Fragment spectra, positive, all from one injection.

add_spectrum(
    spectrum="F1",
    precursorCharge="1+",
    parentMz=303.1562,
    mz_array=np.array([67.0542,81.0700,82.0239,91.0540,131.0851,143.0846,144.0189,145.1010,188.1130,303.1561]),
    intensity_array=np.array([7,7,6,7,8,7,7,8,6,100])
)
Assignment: Best ion formula, uncertain: C16H24NaO4+. Retention 329 s.

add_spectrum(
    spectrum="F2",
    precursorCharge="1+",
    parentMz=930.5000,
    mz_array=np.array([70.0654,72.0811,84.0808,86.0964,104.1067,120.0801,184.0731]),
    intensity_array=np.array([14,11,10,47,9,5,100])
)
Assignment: By mass alone: 104.1067 C5H14NO+, 86.0964 C5H12N+, 84.0808 C5H10N+, 72.0811 C4H10N+, 70.0654 C4H8N+. Retention 360 s.

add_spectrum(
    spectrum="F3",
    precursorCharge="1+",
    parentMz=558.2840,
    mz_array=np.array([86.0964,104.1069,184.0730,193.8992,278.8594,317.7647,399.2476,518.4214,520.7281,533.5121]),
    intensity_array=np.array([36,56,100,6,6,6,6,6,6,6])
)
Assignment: By mass alone: 104.1069 C5H14NO+, 86.0964 C5H12N+. Retention 239 s.

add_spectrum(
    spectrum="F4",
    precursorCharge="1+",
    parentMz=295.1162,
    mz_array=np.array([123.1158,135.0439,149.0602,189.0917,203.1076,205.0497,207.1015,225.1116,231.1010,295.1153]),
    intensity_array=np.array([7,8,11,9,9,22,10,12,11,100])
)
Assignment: Losses from the precursor: CH2O2 + H2O to 231.1010. Formula candidates: C15H19O6+, score 0.38. Retention 164 s.

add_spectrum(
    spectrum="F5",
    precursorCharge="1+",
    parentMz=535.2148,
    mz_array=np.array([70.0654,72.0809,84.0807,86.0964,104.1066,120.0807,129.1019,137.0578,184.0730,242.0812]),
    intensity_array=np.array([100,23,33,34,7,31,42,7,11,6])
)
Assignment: By mass alone: 129.1019 C6H13N2O+, 120.0807 C8H10N+, 86.0964 C5H12N+, 84.0807 C5H10N+, 70.0654 C4H8N+. Formula candidates: C26H32N4NaO7+, score 0.12. Retention 188 s.

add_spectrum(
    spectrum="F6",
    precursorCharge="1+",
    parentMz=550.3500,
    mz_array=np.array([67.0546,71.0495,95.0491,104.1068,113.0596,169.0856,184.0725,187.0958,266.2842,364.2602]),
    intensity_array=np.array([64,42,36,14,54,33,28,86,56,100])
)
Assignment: By mass alone: 113.0596 C6H9O2+, 104.1068 C5H14NO+, 95.0491 C6H7O+, 71.0495 C4H7O+, 67.0546 C5H7+. Formula candidates: C27H53NO8P+, score 0.43; C34H48NO5+, score 0.13. Retention 399 s.

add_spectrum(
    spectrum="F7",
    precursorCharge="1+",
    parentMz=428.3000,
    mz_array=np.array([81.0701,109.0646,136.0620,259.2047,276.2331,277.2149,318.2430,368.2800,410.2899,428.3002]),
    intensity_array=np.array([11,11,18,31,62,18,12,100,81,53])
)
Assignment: Losses from the precursor: H2O to 410.2899, C2H4O2 to 368.2800. Fragments: 410.2899 C23H40NO5+, 368.2800 C21H38NO4+. Best ion formula, uncertain: C23H42NO6+. Retention 241 s.

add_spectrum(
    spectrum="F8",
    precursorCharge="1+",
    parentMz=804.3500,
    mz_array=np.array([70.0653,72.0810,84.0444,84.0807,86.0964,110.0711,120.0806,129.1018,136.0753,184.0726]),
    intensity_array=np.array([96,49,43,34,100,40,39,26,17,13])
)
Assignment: By mass alone: 110.0711 C5H8N3+, 86.0964 C5H12N+, 84.0444 C4H6NO+, 72.0810 C4H10N+, 70.0653 C4H8N+. Retention 282 s.

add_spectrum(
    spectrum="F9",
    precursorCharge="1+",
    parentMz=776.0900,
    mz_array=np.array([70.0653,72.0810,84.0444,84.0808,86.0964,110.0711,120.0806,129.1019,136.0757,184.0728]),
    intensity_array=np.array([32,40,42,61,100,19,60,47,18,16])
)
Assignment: By mass alone: 129.1019 C6H13N2O+, 120.0806 C8H10N+, 86.0964 C5H12N+, 84.0808 C5H10N+, 84.0444 C4H6NO+. Retention 285 s.

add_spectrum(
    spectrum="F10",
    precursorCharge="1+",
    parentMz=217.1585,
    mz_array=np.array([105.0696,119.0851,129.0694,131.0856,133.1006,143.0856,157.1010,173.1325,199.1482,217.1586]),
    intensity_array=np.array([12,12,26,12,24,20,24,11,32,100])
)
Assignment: Losses from the precursor: H2O to 199.1482. Fragment formulas: 199.1482 C15H19+, 133.1006 C10H13+, 129.0694 C10H9+. Tentatively 9-phenyl nonanoic acid, O=C(O)CCCCCCCCc1ccccc1 (C15H22O2, [M+H-H2O]+). Retention 350 s.
Chance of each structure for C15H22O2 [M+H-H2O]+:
9-phenyl nonanoic acid, O=C(O)CCCCCCCCc1ccccc1 (0.63)
not listed (0.37)

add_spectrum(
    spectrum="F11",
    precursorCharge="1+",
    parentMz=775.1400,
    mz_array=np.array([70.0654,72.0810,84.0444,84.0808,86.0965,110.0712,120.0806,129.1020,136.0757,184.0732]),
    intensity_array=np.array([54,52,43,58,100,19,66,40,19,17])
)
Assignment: By mass alone: 120.0806 C8H10N+, 86.0965 C5H12N+, 84.0808 C5H10N+, 72.0810 C4H10N+, 70.0654 C4H8N+. Retention 285 s.

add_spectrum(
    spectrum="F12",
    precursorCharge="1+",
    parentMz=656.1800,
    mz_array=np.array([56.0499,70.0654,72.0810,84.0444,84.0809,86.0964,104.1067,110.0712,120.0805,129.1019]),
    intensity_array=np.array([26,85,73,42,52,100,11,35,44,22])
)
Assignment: By mass alone: 120.0805 C8H10N+, 86.0964 C5H12N+, 84.0809 C5H10N+, 72.0810 C4H10N+, 70.0654 C4H8N+. Formula candidates: C22H35N5O16P+, score 0.09. Retention 274 s.

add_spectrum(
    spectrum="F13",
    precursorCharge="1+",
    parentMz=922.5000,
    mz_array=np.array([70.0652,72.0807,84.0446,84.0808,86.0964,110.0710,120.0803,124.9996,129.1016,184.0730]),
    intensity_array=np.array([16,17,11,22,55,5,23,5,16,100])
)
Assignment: By mass alone: 120.0803 C8H10N+, 86.0964 C5H12N+, 84.0808 C5H10N+, 72.0807 C4H10N+, 70.0652 C4H8N+. Retention 352 s.

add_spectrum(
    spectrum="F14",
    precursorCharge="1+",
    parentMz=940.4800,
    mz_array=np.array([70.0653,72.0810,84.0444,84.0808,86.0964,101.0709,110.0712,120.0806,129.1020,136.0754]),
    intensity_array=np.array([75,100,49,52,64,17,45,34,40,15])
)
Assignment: By mass alone: 86.0964 C5H12N+, 84.0808 C5H10N+, 84.0444 C4H6NO+, 72.0810 C4H10N+, 70.0653 C4H8N+. Retention 269 s.

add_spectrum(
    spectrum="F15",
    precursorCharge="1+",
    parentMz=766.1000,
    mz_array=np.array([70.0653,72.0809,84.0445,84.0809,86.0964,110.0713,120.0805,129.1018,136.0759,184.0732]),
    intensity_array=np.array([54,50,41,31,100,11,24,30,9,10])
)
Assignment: By mass alone: 86.0964 C5H12N+, 84.0809 C5H10N+, 84.0445 C4H6NO+, 72.0809 C4H10N+, 70.0653 C4H8N+. Retention 324 s.

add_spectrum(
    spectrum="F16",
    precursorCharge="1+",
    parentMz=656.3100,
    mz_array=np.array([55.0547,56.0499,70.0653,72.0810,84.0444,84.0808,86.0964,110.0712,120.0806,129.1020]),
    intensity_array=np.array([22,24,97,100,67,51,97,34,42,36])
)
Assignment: By mass alone: 86.0964 C5H12N+, 84.0808 C5H10N+, 84.0444 C4H6NO+, 72.0810 C4H10N+, 70.0653 C4H8N+. Formula candidates: C41H42N3O5+, score 0.12. Retention 269 s.

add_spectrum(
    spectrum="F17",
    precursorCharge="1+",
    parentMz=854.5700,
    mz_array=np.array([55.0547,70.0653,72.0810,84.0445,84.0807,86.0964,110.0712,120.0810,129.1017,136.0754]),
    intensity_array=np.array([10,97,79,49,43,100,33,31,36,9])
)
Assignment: By mass alone: 86.0964 C5H12N+, 84.0807 C5H10N+, 84.0445 C4H6NO+, 72.0810 C4H10N+, 70.0653 C4H8N+. Retention 279 s.

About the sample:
Sample origin: Mus musculus
Instrument: Q Exactive
Preparation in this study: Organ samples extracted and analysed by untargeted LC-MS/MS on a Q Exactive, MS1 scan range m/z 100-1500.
Material: heart
Sex: female
Project: ABX 3D Mouse Plates 22-28
